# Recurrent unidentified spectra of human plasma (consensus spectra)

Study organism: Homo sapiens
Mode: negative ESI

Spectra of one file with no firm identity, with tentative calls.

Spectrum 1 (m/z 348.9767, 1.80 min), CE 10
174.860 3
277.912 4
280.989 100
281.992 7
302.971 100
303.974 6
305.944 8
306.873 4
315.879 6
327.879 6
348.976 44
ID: Likely inorganic or metal-containing ion. (p = 0.65)

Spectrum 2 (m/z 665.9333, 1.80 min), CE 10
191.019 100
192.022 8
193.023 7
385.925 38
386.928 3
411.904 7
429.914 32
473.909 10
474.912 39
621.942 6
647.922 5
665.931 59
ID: Likely inorganic or metal-containing ion. (p = 0.80)

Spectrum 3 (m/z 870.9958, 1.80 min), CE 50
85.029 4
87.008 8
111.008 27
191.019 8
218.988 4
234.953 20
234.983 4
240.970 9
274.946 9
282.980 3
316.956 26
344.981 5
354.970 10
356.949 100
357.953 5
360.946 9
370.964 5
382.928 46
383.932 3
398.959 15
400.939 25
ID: Small ions: 111.008 C5H3O3-, 87.008 C3H3O3-. Formula: undetermined. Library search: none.

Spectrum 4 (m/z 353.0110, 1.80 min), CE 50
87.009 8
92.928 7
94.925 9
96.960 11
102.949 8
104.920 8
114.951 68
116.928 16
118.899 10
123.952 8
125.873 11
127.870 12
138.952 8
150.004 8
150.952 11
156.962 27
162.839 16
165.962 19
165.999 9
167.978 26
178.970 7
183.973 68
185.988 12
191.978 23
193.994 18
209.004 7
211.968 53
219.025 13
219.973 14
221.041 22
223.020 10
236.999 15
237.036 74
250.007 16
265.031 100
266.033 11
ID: Small ions: 87.009 C3H3O3-. Ranked ion formulas (unconfirmed): C9H9N2O13- 0.59. The first would be C9H10N2O13 as [M-H]-. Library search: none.

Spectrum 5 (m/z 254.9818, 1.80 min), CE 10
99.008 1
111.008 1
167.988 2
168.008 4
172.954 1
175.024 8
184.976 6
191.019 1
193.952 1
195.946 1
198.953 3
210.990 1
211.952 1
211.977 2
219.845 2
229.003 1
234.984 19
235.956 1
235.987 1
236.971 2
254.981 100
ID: Losses from the precursor: H2O to 236.971, SO3 to 175.024. Likely formula C6H8O9S ([M-H]-, ion C6H7O9S-).

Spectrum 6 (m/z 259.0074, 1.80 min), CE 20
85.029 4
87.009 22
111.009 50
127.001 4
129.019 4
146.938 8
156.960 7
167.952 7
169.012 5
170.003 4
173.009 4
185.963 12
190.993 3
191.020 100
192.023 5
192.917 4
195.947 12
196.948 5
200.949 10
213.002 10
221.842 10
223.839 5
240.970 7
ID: Small ions: 87.009 C3H3O3-. Formula: undetermined. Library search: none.

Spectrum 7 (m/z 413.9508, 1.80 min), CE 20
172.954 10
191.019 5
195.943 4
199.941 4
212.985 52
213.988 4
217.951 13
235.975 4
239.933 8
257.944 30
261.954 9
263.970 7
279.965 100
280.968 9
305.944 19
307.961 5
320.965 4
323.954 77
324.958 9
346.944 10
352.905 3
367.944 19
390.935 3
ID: Likely inorganic or metal-containing ion. (p = 0.65)

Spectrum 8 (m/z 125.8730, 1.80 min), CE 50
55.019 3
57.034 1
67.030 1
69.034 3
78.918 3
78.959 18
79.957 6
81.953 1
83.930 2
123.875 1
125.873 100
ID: Likely inorganic or metal-containing ion. (p = 0.65)

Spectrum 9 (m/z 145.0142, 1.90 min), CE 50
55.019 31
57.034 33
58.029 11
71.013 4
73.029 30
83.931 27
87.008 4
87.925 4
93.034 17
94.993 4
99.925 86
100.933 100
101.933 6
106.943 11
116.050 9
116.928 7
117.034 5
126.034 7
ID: Likely formula C5H6O5 ([M-H]-, ion C5H5O5-). Some main peaks are unassigned, so the spectrum may be mixed.

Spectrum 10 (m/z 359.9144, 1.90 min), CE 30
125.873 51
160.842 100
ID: Likely inorganic or metal-containing ion. (p = 0.80)

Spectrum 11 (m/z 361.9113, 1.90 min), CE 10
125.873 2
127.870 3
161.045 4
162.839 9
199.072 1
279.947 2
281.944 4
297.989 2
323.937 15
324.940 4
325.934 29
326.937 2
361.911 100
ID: Likely inorganic or metal-containing ion. (p = 0.80)

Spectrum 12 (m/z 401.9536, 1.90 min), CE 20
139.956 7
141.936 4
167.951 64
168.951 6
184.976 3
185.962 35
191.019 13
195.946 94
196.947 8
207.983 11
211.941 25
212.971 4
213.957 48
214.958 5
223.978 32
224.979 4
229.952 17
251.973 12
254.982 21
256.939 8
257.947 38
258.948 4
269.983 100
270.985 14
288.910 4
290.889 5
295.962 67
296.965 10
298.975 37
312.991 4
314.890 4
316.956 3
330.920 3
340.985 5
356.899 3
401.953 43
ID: Likely inorganic or metal-containing ion. (p = 0.80)

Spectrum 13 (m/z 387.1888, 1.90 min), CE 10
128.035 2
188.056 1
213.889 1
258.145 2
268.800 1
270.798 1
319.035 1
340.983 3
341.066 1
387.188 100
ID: Losses from the precursor: C5H7NO3 to 258.145. Small ions: 128.035 C5H6NO3-. Formula: undetermined. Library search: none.

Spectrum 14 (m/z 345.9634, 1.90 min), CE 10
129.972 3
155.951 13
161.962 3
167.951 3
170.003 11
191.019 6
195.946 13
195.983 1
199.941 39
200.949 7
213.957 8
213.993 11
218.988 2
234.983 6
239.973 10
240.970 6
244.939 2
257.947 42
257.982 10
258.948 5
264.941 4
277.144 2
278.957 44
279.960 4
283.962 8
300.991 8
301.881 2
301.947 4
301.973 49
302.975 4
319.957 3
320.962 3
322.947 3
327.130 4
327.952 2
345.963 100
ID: Likely inorganic or metal-containing ion. (p = 0.65)

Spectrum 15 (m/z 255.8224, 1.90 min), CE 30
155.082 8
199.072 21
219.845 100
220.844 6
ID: Losses from the precursor: HCl to 219.845. Formula: undetermined. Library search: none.
